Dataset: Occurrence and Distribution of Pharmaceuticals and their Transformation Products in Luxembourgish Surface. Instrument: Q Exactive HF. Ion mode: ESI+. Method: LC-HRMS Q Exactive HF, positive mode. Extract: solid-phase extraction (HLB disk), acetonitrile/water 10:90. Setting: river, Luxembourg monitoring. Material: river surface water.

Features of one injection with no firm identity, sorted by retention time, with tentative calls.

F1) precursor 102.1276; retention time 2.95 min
102.128|999 <C6H16N+ (precursor)>; 58.065|201 <C3H8N+ (C3H8 lost)>; 74.060|168; 74.096|125 <C4H12N+ (C2H4 lost)>; 85.028|115; 56.050|50; 57.070|42 <C4H9+ (C2H7N lost)>; 60.045|33; 72.081|17 <C4H10N+ (C2H6 lost)>; 84.081|14; 84.044|12; 85.065|9; 57.034|9
[M+H]+ of C6H15N; best candidate, uncertain: Triethylamine, CCN(CC)CC. Likely class: Organonitrogen compounds. Estimated probability 0.56.
Structure candidates for C6H15N [M+H]+, most likely first: Triethylamine, CCN(CC)CC: 0.56 | not listed: 0.44

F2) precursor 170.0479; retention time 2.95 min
170.048|999 <C4H12NO4S+ (precursor)>; 152.038|608 <C4H10NO3S+ (H2O lost)>; 108.011|74 <C2H6NO2S+ (C2H6O2 lost)>; 70.065|68 <C4H8N+ (H4O4S lost)>; 134.027|32 <C4H8NO2S+ (2 H2O lost)>; 159.013|23; 92.050|23; 146.994|15; 74.060|13; 93.057|12
[M+H]+ of C4H11NO4S; best candidate, uncertain: 2-(2-hydroxyethylamino)ethanesulfonic acid, O=S(=O)(O)CCNCCO. Estimated probability 0.58.
Structure candidates for C4H11NO4S [M+H]+, most likely first: 2-(2-hydroxyethylamino)ethanesulfonic acid, O=S(=O)(O)CCNCCO: 0.58 | not listed: 0.42

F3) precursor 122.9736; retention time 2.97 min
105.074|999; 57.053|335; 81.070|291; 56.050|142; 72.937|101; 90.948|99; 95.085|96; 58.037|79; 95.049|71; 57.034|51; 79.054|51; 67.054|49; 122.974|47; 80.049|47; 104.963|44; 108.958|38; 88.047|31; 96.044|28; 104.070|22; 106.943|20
Not annotated.

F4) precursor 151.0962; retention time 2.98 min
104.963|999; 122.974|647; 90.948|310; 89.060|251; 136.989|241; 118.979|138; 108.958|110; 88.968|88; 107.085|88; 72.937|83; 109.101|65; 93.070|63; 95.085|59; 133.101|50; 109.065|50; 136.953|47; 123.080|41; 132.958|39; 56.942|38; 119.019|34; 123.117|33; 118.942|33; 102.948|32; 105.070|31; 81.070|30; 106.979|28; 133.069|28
C6H15O4+; most likely C6H14O4 as [M+H]+. No structure assigned. Much of the strong signal is not assigned to this ion.

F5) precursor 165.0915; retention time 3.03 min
147.081|999 <C10H11O+ (H2O lost)>; 165.091|401 <C10H13O2+ (precursor)>; 104.963|360; 122.974|242; 150.969|176; 100.044|134; 129.070|134 <C10H9+ (2 H2O lost)>; 121.065|123 <C8H9O+ (C2H4O lost)>; 104.071|105; 90.948|98; 73.044|96; 56.050|90; 132.958|73; 93.070|67 <C7H9+ (C3H4O2 lost)>; 111.060|45; 112.044|40; 136.953|37; 122.081|36; 72.937|35; 108.958|34; 88.968|27; 91.054|22; 99.060|21; 57.034|21; 119.085|20
C10H13O2+; most likely C10H12O2 as [M+H]+. No structure assigned. Estimated probability 0.89.

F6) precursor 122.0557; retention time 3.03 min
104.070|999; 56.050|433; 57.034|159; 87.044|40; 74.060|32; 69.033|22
Low-mass fragments fit 56.050 C3H6N+.

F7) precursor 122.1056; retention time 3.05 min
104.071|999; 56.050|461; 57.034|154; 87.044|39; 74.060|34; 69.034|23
No annotation.

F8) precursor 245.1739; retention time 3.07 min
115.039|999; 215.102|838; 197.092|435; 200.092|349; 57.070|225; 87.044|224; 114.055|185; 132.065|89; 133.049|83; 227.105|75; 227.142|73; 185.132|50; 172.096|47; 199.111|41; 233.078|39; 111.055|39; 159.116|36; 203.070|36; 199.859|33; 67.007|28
Ion formula probably C13H25O4+.

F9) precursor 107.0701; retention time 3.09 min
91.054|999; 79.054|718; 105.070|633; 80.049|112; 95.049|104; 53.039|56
Ion formula probably C4H11O3+. This spectrum alone may not be enough to confirm it.

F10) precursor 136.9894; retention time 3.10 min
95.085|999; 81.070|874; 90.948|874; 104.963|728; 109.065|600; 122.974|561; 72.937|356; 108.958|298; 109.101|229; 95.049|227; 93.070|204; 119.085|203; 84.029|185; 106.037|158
Probably not a sample metabolite as such: iron adduct ion, FeC2H9O3+. Estimated probability 0.97.

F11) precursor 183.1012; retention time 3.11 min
121.065|999 <C8H9O+ (C2H6O2 lost)>; 98.984|455; 127.015|443; 93.070|242 <C7H9+ (C3H6O3 lost)>; 89.060|226 <C4H9O2+ (C6H6O lost)>; 155.047|169; 95.049|138 <C6H7O+ (C4H8O2 lost)>; 150.969|136; 183.101|136 <C10H15O3+ (precursor)>; 165.091|101 <C10H13O2+ (H2O lost)>; 104.963|101; 105.033|85 <C7H5O+ (C3H10O2 lost)>; 95.085|75 <C7H11+ (C3H4O3 lost)>; 122.974|72; 123.080|70 <C8H11O+ (C2H4O2 lost)>; 137.096|64 <C9H13O+ (CH2O2 lost)>; 132.958|61; 123.117|57; 165.127|50; 109.101|47 <C8H13+ (C2H2O3 lost)>; 81.070|44 <C6H9+>; 91.054|38; 69.070|37; 99.080|37; 137.132|37; 71.049|34; 90.948|30; 107.085|30
C10H15O3+; most likely C10H14O3 as [M+H]+. No structure assigned. Estimated probability 0.85.
Structure candidates for C10H14O3 [M+H]+, most likely first: 2-(2-phenoxyethoxy)ethanol, OCCOCCOc1ccccc1: 0.23 | not listed: 0.77

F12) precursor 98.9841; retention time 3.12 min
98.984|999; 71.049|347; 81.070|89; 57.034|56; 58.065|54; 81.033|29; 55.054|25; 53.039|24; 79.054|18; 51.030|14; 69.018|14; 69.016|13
Unassigned.

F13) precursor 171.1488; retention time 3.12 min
171.149|999 <C9H19N2O+ (precursor)>; 89.071|408 <C3H9N2O+ (C6H10 lost)>; 157.018|367; 72.044|159 <C3H6NO+ (C6H13N lost)>; 83.086|58 <C6H11+ (C3H8N2O lost)>; 57.070|50 <C4H9+>; 153.091|40; 87.044|37; 73.028|32; 125.096|27 <C8H13O+ (CH6N2 lost)>; 143.002|27; 107.086|23 <C8H11+ (CH8N2O lost)>; 153.041|22; 128.986|21; 111.080|19 <C7H11O+ (C2H8N2 lost)>; 155.002|18; 115.039|18; 69.070|17 <C5H9+>; 153.127|15; 97.065|14; 114.971|14; 109.101|13; 57.034|12; 125.132|12; 135.117|11; 101.060|11; 106.964|10; 111.044|10
Tentatively 3-Cyclohexyl-1,1-dimethylurea, CN(C)C(=O)NC1CCCCC1 or a related isomer (C9H18N2O, [M+H]+). Estimated probability 0.57.
Structure candidates for C9H18N2O [M+H]+, most likely first: 3-Cyclohexyl-1,1-dimethylurea, CN(C)C(=O)NC1CCCCC1: 0.29 | not listed: 0.71

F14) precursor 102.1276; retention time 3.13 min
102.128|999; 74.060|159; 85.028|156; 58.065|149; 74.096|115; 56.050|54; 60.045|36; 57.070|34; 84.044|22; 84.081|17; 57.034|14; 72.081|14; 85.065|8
Composition C6H16N+; not identified further.

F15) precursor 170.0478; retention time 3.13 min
170.048|999 <C4H12NO4S+ (precursor)>; 152.037|587 <C4H10NO3S+ (H2O lost)>; 108.011|104 <C2H6NO2S+ (C2H6O2 lost)>; 70.065|72 <C4H8N+ (H4O4S lost)>; 93.057|22; 134.027|18; 159.013|15; 88.076|13
[M+H]+ of C4H11NO4S; best candidate, uncertain: 2-(2-hydroxyethylamino)ethanesulfonic acid, O=S(=O)(O)CCNCCO. Estimated probability 0.58.
Structure candidates for C4H11NO4S [M+H]+, most likely first: 2-(2-hydroxyethylamino)ethanesulfonic acid, O=S(=O)(O)CCNCCO: 0.58 | not listed: 0.42

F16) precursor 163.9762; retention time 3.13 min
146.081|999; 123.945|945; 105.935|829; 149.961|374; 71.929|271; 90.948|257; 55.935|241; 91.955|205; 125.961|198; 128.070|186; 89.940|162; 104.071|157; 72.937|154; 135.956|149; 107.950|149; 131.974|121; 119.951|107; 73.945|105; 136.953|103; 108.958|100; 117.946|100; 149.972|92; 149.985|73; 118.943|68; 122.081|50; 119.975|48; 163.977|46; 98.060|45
Likely inorganic or metal-containing ion. Estimated probability 0.80.

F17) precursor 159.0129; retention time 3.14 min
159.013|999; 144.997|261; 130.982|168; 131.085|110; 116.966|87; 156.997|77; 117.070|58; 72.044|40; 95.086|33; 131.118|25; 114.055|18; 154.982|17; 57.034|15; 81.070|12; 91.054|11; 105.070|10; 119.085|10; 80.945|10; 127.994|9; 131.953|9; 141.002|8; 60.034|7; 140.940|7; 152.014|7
Precursor loses C2H4 to 130.982, C3H6 to 116.966. Low-mass fragments fit 57.034 C3H5O+.

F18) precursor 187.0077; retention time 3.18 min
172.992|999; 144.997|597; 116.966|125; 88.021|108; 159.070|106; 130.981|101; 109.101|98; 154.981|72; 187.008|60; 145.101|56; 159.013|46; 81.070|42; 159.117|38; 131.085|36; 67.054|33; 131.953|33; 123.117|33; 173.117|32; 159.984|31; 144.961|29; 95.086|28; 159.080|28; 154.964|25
Precursor loses C2H2O to 144.997.

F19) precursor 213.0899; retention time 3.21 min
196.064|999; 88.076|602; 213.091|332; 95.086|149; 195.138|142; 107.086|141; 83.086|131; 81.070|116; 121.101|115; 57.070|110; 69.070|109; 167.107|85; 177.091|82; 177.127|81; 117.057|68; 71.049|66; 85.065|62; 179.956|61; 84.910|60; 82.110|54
Precursor loses NH3 to 196.064. Low-mass fragments fit 121.101 C9H13+, 107.086 C8H11+, 95.086 C7H11+, 88.076 C4H10NO+, 85.065 C5H9O+, 83.086 C6H11+, 81.070 C6H9+, 71.049 C4H7O+, 69.070 C5H9+, 57.070 C4H9+. Ranked ion formulas (unconfirmed): C6H17N2O4S+ 0.22.
